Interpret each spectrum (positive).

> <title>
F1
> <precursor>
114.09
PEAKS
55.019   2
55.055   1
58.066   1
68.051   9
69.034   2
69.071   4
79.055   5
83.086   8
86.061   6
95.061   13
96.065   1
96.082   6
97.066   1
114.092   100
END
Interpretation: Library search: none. No formula scored well. Small ions: 68.051 C4H6N+, 58.066 C3H8N+. Eluted at 407 s.

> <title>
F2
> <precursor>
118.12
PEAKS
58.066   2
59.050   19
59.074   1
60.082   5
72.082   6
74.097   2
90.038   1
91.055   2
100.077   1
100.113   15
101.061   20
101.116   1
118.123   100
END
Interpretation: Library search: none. No formula scored well. Eluted at 430 s.

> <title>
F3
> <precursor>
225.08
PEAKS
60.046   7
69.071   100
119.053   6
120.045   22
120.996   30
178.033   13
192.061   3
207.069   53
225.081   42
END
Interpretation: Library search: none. No formula scored well. Small ions: 69.071 C5H9+, 60.046 C2H6NO+. Eluted at 420 s.

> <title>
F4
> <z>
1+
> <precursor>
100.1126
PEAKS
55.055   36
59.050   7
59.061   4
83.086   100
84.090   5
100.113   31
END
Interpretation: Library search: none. No formula scored well. Small ions: 83.086 C6H11+, 55.055 C4H7+. Eluted at 432 s.

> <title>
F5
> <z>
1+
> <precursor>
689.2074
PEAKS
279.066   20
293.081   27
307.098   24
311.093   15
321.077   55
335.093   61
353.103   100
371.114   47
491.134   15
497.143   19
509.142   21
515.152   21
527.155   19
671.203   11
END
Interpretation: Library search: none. No formula scored well. Eluted at 407 s.

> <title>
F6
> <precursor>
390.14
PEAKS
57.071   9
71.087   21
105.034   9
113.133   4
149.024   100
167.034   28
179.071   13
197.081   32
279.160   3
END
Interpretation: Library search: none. No formula scored well. Small ions: 71.087 C5H11+, 57.071 C4H9+. Eluted at 440 s.

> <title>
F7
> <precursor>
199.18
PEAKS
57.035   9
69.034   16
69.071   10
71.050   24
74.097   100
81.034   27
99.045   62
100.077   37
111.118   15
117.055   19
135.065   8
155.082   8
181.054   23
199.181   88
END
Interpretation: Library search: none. No formula scored well. Small ions: 111.118 C8H15+, 100.077 C5H10NO+, 74.097 C4H12N+, 71.050 C4H7O+, 69.071 C5H9+, 69.034 C4H5O+, 57.035 C3H5O+. Eluted at 417 s.

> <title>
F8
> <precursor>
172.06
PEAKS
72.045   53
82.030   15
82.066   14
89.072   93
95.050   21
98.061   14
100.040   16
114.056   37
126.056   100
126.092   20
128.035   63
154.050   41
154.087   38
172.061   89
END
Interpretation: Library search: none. No formula scored well. Small ions: 128.035 C5H6NO3+, 126.056 C6H8NO2+, 114.056 C5H8NO2+, 100.040 C4H6NO2+, 98.061 C5H8NO+, 95.050 C6H7O+, 82.066 C5H8N+, 82.030 C4H4NO+, 72.045 C3H6NO+. Eluted at 418 s.

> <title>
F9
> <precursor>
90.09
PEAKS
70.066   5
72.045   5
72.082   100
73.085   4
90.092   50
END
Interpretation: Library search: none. No formula scored well. Eluted at 441 s.

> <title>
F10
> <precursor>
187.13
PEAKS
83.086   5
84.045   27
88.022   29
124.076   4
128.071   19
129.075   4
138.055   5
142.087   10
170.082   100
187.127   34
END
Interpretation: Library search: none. No formula scored well. Eluted at 405 s.

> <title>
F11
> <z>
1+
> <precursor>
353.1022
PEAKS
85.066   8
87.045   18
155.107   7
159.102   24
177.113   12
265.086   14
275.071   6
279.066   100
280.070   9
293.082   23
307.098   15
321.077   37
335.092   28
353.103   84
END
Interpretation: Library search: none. No formula scored well. Small ions: 87.045 C4H7O2+, 85.066 C5H9O+. Eluted at 404 s.

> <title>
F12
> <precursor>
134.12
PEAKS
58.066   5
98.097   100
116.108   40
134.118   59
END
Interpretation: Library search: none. No formula scored well. Small ions: 116.108 C6H14NO+. Eluted at 425 s.

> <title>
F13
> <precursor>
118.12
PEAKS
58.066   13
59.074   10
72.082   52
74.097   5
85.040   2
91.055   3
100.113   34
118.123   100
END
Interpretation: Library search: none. No formula scored well. Eluted at 408 s.

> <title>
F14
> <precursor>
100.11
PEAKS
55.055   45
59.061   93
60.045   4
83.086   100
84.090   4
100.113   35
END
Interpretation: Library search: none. No formula scored well. Eluted at 421 s.

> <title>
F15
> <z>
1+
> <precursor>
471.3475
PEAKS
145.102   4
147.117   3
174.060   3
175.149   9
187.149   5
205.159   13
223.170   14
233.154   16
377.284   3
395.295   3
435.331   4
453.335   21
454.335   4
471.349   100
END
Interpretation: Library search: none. No formula scored well. Small ions: 147.117 C11H15+, 145.102 C11H13+. Eluted at 422 s.

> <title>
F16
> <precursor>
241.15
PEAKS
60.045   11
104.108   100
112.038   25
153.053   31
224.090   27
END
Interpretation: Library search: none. No formula scored well. Small ions: 60.045 C2H6NO+. Eluted at 444 s.

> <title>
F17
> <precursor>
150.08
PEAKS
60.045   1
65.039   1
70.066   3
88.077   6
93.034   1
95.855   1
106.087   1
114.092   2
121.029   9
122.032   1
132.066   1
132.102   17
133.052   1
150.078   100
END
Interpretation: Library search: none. No formula scored well. Small ions: 70.066 C4H8N+. Often a marker: 70.066 (proline immonium); isomers are possible. Eluted at 424 s.

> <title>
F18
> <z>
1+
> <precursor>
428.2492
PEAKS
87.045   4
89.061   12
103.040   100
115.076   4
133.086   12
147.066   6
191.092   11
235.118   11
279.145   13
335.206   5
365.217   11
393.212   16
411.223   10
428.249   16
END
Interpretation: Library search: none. No formula scored well. Small ions: 103.040 C4H7O3+, 89.061 C4H9O2+. Eluted at 421 s.

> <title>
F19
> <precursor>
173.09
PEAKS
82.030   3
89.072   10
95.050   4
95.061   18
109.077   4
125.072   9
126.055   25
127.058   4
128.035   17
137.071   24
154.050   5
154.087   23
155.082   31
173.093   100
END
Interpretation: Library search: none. No formula scored well. Small ions: 89.072 C3H9N2O+. Eluted at 429 s.

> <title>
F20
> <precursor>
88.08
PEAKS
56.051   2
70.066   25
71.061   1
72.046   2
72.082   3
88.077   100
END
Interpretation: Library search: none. No formula scored well. Eluted at 431 s.

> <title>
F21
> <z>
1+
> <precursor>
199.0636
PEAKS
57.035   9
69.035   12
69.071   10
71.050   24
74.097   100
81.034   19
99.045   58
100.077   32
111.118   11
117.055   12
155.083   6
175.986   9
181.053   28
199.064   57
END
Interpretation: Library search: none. No formula scored well. Small ions: 81.034 C5H5O+, 71.050 C4H7O+, 69.071 C5H9+, 69.035 C4H5O+, 57.035 C3H5O+. Eluted at 414 s.

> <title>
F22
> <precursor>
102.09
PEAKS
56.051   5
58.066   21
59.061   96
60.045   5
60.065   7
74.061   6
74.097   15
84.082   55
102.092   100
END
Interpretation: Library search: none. No formula scored well. Small ions: 59.061 C2H7N2+, 58.066 C3H8N+, 56.051 C3H6N+. Eluted at 413 s.

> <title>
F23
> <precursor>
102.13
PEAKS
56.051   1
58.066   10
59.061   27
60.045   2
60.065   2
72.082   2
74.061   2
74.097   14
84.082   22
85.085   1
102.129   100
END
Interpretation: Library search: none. No formula scored well. Small ions: 74.097 C4H12N+, 72.082 C4H10N+, 58.066 C3H8N+. Eluted at 416 s.

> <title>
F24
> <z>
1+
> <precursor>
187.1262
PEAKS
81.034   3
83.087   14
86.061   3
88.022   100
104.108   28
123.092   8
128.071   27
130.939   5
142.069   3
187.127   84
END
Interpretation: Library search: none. No formula scored well. Small ions: 83.087 C6H11+. Eluted at 426 s.

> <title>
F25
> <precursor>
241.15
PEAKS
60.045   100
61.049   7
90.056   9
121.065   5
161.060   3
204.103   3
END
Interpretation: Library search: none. No formula scored well. Small ions: 90.056 C3H8NO2+, 60.045 C2H6NO+. Eluted at 414 s.

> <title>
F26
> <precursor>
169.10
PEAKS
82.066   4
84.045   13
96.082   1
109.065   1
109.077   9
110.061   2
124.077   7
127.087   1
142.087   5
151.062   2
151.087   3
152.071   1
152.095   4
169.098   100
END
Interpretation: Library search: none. No formula scored well. Small ions: 124.077 C7H10NO+, 96.082 C6H10N+, 84.045 C4H6NO+, 82.066 C5H8N+. Often a marker: 84.045 (glutamate or glutamine fragment); isomers are possible. Eluted at 415 s.

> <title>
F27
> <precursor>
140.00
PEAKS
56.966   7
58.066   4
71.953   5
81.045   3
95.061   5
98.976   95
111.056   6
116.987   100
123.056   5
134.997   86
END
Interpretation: Likely inorganic or metal-containing ion. Estimated probability 0.80. Eluted at 431 s.

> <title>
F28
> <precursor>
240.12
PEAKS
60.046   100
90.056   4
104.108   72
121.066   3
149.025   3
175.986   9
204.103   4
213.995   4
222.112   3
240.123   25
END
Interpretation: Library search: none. No formula scored well. Small ions: 104.108 C5H14NO+, 60.046 C2H6NO+. Often a marker: 104.108 (choline); isomers are possible. Eluted at 433 s.

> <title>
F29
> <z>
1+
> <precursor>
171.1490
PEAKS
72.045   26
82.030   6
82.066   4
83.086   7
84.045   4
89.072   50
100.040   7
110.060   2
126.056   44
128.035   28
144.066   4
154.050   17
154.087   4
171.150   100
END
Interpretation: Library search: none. No formula scored well. Small ions: 89.072 C3H9N2O+, 84.045 C4H6NO+, 83.086 C6H11+, 82.066 C5H8N+, 72.045 C3H6NO+. Eluted at 436 s.

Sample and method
Organism or sample type: Geodermatophilaceae_bacterium
MS platform: Q Exactive
Preparation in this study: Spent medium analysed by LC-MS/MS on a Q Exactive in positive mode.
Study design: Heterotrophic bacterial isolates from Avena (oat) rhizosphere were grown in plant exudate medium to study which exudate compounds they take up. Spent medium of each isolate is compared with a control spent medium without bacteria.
Strain: URHA0031
Method: Q Exactive, positive mode, LC-MS/MS
Treatment: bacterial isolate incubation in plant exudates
Material: spent medium
Project: Avena isolates exudates uptake
